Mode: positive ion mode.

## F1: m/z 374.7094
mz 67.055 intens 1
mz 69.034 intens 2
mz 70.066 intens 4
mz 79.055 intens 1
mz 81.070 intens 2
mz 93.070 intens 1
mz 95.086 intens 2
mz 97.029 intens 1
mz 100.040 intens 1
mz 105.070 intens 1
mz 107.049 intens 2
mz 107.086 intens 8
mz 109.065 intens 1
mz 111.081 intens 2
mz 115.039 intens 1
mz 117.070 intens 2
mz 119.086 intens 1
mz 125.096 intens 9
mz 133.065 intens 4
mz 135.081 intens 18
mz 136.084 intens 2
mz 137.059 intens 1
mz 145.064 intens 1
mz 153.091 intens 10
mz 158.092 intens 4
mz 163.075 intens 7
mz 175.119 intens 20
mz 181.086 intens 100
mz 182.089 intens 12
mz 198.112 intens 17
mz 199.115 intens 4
By mass alone: 125.096 C8H13O+, 107.086 C8H11+. No formula scored well. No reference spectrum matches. It comes off at 10.7 min.

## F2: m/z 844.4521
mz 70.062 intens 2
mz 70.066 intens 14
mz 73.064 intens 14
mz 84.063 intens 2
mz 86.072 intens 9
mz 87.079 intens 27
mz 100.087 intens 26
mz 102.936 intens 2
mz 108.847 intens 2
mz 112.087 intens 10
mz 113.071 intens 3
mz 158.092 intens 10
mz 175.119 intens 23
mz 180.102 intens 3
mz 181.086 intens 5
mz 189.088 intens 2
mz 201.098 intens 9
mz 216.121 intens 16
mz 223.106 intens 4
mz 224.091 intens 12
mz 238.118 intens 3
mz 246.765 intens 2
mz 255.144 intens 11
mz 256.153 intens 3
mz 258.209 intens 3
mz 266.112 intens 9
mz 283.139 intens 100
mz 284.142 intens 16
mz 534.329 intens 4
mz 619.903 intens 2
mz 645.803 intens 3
By mass alone: 158.092 C6H12N3O2+, 112.087 C5H10N3+, 100.087 C4H10N3+, 70.066 C4H8N+. No formula scored well. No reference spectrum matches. It comes off at 10.8 min.

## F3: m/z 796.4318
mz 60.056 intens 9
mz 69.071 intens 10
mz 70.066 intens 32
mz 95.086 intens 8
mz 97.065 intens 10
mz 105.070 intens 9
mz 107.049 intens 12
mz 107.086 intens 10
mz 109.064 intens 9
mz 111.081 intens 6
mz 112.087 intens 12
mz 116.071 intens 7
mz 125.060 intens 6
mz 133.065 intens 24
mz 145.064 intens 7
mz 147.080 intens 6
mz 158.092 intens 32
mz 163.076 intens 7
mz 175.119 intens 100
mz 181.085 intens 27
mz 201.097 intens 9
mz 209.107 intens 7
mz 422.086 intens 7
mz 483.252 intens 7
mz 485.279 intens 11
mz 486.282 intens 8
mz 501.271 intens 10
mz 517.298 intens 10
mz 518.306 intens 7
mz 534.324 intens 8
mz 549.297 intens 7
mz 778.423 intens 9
Ion C38H62N5O13+, likely [M+H]+ of C38H61N5O13; structure open. It comes off at 10.8 min.
Fragment ions: 778.423: C38H60N5O12+ (H2O lost); 549.297: C20H45N4O13+; 534.324: C21H48N3O12+; 517.298: C21H45N2O12+; 486.282: C23H40N3O8+; 483.252: C27H35N2O6+; 181.085: C8H11N3O2+•; 175.119: C6H15N4O2+; 163.076: C10H11O2+; 158.092: C6H12N3O2+; 147.080: C10H11O+; 133.065: C9H9O+; 125.060: C7H9O2+; 116.071: C5H10NO2+; 112.087: C5H10N3+; 111.081: C7H11O+; 109.064: C7H9O+; 107.086: C8H11+; 107.049: C7H7O+; 105.070: C8H9+; 97.065: C6H9O+; 95.086: C7H11+; 70.066: C4H8N+; 69.071: C5H9+

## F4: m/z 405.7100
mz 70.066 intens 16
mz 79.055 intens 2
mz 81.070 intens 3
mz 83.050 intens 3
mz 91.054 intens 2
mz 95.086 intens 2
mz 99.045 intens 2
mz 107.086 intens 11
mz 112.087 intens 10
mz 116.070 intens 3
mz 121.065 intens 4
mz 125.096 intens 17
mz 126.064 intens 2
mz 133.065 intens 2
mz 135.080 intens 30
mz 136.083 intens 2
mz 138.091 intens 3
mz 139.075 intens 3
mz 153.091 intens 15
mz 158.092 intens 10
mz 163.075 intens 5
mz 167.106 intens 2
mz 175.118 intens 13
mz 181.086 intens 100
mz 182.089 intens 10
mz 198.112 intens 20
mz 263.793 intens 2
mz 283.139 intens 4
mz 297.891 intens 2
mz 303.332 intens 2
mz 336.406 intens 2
By mass alone: 112.087 C5H10N3+, 107.086 C8H11+, 70.066 C4H8N+. No formula scored well. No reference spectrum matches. It comes off at 10.9 min.

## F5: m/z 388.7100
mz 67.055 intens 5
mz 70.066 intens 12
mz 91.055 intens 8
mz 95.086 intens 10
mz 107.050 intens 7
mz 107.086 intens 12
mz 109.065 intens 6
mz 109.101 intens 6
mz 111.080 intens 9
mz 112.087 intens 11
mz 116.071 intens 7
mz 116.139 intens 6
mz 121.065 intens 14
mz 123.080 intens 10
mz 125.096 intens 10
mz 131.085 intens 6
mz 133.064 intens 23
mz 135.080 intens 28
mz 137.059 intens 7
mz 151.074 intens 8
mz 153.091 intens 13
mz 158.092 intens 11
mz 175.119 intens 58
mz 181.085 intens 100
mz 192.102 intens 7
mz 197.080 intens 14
By mass alone: 131.085 C10H11+, 116.071 C5H10NO2+, 112.087 C5H10N3+, 109.101 C8H13+, 109.065 C7H9O+, 107.086 C8H11+, 107.050 C7H7O+, 95.086 C7H11+, 91.055 C7H7+, 70.066 C4H8N+, 67.055 C5H7+. No formula scored well. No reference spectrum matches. It comes off at 11.0 min.

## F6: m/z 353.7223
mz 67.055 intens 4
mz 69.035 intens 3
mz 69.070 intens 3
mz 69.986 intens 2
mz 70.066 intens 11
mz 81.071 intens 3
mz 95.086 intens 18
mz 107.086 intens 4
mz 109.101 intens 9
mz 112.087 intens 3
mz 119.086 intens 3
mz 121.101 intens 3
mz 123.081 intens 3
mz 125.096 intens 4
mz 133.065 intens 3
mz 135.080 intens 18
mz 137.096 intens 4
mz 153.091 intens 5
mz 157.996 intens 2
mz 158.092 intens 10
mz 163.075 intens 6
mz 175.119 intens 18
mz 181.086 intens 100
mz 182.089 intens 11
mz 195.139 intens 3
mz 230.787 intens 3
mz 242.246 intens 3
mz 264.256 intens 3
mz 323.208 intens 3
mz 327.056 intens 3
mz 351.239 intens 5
By mass alone: 109.101 C8H13+, 95.086 C7H11+, 70.066 C4H8N+. No formula scored well. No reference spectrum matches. It comes off at 11.1 min.

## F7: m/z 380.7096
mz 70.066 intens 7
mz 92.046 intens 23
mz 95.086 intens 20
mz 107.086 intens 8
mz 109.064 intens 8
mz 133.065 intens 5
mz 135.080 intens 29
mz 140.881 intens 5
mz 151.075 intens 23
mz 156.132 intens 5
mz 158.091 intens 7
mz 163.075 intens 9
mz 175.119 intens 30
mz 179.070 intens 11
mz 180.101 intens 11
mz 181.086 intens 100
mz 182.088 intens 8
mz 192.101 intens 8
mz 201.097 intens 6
By mass alone: 107.086 C8H11+, 95.086 C7H11+, 70.066 C4H8N+. No formula scored well. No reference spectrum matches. It comes off at 11.1 min.

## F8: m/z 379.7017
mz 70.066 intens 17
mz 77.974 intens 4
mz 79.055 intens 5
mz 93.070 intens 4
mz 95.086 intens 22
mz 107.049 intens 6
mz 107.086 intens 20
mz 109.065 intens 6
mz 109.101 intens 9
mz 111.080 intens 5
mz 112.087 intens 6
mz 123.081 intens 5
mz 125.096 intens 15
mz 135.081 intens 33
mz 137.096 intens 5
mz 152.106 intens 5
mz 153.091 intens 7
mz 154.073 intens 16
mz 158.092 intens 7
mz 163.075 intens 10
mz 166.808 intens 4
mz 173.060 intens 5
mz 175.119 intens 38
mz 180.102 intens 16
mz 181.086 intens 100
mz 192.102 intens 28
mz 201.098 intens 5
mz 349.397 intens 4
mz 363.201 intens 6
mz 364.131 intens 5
By mass alone: 137.096 C9H13O+, 135.081 C9H11O+, 123.081 C8H11O+, 112.087 C5H10N3+, 109.101 C8H13+, 109.065 C7H9O+, 107.086 C8H11+, 107.049 C7H7O+, 95.086 C7H11+, 70.066 C4H8N+. No formula scored well. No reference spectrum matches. It comes off at 11.2 min.

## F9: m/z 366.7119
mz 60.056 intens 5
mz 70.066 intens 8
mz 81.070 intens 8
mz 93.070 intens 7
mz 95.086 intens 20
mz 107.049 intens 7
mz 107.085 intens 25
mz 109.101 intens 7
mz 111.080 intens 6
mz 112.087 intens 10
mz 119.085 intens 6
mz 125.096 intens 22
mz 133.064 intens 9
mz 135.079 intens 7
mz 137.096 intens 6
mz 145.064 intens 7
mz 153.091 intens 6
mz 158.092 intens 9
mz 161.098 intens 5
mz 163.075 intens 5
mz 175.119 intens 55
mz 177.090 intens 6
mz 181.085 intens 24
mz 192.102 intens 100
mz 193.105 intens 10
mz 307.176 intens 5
By mass alone: 112.087 C5H10N3+, 109.101 C8H13+, 107.085 C8H11+, 95.086 C7H11+, 93.070 C7H9+, 81.070 C6H9+, 70.066 C4H8N+. No formula scored well. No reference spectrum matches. It comes off at 11.2 min.

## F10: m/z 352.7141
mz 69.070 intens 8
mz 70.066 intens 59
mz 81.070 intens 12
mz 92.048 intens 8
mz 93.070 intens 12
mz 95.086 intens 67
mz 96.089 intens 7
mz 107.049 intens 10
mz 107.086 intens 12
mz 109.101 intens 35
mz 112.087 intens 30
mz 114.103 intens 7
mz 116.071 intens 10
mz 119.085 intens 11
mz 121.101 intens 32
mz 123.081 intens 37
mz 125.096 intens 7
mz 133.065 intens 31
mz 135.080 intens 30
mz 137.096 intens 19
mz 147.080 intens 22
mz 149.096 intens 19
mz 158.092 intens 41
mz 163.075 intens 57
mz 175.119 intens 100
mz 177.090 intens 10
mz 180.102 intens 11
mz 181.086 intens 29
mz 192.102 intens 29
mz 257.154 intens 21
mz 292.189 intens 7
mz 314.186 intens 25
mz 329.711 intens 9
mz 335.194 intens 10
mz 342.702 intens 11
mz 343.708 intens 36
By mass alone: 123.081 C8H11O+, 121.101 C9H13+, 119.085 C9H11+, 116.071 C5H10NO2+, 114.103 C5H12N3+, 112.087 C5H10N3+, 109.101 C8H13+, 107.086 C8H11+, 107.049 C7H7O+, 95.086 C7H11+, 93.070 C7H9+, 81.070 C6H9+, 70.066 C4H8N+, 69.070 C5H9+. No formula scored well. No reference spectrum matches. It comes off at 11.3 min.

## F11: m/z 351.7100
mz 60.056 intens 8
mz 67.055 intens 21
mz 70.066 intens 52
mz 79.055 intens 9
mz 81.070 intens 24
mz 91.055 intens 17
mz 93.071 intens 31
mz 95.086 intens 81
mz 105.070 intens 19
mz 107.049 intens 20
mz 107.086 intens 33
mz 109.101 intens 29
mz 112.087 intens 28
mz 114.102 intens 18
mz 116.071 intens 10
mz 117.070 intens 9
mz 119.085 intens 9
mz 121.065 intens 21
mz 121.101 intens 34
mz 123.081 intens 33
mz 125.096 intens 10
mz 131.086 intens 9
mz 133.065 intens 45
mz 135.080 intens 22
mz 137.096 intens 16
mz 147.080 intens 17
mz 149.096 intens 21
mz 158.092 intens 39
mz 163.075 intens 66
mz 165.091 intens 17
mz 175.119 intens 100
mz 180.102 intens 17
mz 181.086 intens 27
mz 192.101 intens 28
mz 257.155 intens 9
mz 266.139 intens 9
By mass alone: 131.086 C10H11+, 123.081 C8H11O+, 121.101 C9H13+, 121.065 C8H9O+, 119.085 C9H11+, 117.070 C9H9+, 116.071 C5H10NO2+, 114.102 C5H12N3+, 112.087 C5H10N3+, 109.101 C8H13+, 107.086 C8H11+, 107.049 C7H7O+, 105.070 C8H9+, 95.086 C7H11+, 93.071 C7H9+, 91.055 C7H7+, 81.070 C6H9+, 79.055 C6H7+, 70.066 C4H8N+, 67.055 C5H7+. No formula scored well. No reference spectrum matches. It comes off at 11.3 min.

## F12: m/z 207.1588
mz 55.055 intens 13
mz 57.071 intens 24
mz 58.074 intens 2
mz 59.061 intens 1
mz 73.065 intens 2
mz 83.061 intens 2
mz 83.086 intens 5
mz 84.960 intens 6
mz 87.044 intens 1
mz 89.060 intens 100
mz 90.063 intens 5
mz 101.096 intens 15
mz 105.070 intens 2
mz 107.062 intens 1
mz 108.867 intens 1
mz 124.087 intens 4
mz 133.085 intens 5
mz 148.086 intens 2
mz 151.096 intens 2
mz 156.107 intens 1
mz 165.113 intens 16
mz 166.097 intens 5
Likely Triethylene glycol monobutyl ether, CCCCOCCOCCOCCO (C10H22O4, [M+H]+). It comes off at 11.5 min.
Structure candidates for C10H22O4 [M+H]+, most likely first: Triethylene glycol monobutyl ether, CCCCOCCOCCOCCO 0.86; none of these 0.14
Fragment ions: 165.113: C7H17O4+ (C3H6 lost); 133.085: C6H13O3+ (piece *CCOCCOCCO); 101.096: C6H13O+ (piece *CCOCCCC); 89.060: C4H9O2+ (piece *CCOCCO); 83.086: C6H11+ (C4H12O4 lost); 57.071: C4H9+ (piece *CCCC); 55.055: C4H7+ (C6H16O4 lost)

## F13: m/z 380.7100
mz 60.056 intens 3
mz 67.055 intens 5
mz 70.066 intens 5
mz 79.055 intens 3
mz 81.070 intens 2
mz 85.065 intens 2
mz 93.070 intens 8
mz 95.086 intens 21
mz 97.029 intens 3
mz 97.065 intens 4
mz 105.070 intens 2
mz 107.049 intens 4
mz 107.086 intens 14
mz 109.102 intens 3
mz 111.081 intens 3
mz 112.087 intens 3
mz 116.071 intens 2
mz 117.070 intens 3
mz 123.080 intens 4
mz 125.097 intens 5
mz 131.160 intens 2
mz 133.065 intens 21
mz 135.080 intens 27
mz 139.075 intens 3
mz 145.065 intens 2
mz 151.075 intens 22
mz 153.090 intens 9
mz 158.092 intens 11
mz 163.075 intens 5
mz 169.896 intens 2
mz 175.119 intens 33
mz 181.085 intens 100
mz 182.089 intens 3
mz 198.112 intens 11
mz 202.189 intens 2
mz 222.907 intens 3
By mass alone: 107.086 C8H11+, 95.086 C7H11+, 93.070 C7H9+, 70.066 C4H8N+. No formula scored well. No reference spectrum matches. It comes off at 11.5 min.

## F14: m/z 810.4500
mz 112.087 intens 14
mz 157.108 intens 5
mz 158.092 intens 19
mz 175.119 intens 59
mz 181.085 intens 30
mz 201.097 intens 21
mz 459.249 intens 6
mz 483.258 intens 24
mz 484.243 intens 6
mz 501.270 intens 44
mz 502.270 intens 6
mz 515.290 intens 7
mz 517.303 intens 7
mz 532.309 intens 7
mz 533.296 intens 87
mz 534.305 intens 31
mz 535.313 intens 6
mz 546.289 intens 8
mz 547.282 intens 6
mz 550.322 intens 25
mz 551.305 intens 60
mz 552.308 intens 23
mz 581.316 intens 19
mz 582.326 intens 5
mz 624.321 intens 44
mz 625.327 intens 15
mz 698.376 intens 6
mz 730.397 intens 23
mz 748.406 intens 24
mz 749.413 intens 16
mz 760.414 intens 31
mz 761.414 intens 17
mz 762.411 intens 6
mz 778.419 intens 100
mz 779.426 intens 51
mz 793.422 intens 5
By mass alone: 158.092 C6H12N3O2+, 112.087 C5H10N3+. No formula scored well. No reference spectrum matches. It comes off at 11.5 min.

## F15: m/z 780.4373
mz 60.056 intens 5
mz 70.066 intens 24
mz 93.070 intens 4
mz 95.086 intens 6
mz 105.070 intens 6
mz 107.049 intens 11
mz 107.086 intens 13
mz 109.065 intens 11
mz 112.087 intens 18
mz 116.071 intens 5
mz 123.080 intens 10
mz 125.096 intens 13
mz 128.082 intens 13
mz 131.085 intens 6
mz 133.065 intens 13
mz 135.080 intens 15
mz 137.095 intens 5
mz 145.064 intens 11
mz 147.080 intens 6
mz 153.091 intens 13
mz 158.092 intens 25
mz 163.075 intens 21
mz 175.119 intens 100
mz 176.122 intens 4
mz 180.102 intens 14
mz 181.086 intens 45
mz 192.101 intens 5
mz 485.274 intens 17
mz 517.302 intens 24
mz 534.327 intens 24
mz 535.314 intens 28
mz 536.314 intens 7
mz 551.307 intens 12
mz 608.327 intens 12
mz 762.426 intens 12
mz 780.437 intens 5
Tentatively 13-des-O-methylonnamide A, C=C1CC(OC)(C(O)C(=O)NC2OCOC3C2OC(CC(O)CCCC=CC=CC=CC(=O)NC(CCCNC(=N)N)C(=O)O)C(C)(C)C3O)OC(C)C1C or a related isomer (C38H61N5O12, [M+H]+). It comes off at 11.5 min.
Structure candidates for C38H61N5O12 [M+H]+, most likely first: pseudoonnamide A, C=C1CC(O)(C(O)C(=O)NC2OCOC3C2OC(CC(O)CCCC=CC=CC=CC(=O)NC(CCCNC(=N)N)C(=O)O)C(C)(C)C3OC)OC(C)C1C 0.19; 13-des-O-methylonnamide A, C=C1CC(OC)(C(O)C(=O)NC2OCOC3C2OC(CC(O)CCCC=CC=CC=CC(=O)NC(CCCNC(=N)N)C(=O)O)C(C)(C)C3O)OC(C)C1C 0.10; icadamide C, C=C1CC(OC)(C(O)C(=O)NC2OCOC3C2OC(CC(C=CCC=CC=CC(=O)NC(CCCNC(=N)N)C(=O)O)OC)C(C)(C)C3OC)OC(C)C1C 0.09; none of these 0.62
Fragment ions: 780.437: C38H62N5O12+ (precursor); 608.327: C26H48N4O12+•; 536.314: C19H46N5O12+; 181.086: C10H13O3+; 180.102: C10H14NO2+; 175.119: C6H15N4O2+; 163.075: C10H11O2+; 158.092: C6H12N3O2+; 153.091: C9H13O2+; 135.080: C9H11O+; 133.065: C9H9O+; 131.085: C10H11+; 128.082: C5H10N3O+; 125.096: C8H13O+; 123.080: C8H11O+; 116.071: C5H10NO2+; 112.087: C5H10N3+; 109.065: C7H9O+; 107.086: C8H11+; 107.049: C7H7O+; 105.070: C8H9+; 95.086: C7H11+; 93.070: C7H9+; 70.066: C4H8N+

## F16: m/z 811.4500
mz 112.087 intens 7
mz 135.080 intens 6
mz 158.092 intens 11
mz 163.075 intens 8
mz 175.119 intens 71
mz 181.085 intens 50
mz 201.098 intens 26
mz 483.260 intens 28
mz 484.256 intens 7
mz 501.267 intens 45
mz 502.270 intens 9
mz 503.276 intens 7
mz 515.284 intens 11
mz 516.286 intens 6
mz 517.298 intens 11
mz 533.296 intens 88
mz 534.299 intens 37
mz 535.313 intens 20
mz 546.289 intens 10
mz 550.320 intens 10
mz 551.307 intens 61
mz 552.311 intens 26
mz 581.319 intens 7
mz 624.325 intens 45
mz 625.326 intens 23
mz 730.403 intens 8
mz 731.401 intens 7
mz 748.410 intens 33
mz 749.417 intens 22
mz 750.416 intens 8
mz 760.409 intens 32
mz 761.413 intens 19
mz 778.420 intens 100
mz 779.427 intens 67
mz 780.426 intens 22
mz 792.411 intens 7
Neutral losses: CH4O to 779.427. By mass alone: 158.092 C6H12N3O2+, 112.087 C5H10N3+. No formula scored well. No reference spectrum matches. It comes off at 11.5 min.

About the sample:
Instrument: Q Exactive
Preparation in this study: Purified compounds analysed on a Q Exactive mass spectrometer.
Run details: method: Q Exactive; run type: standard
Title: Theonella swinhoei standards
Repository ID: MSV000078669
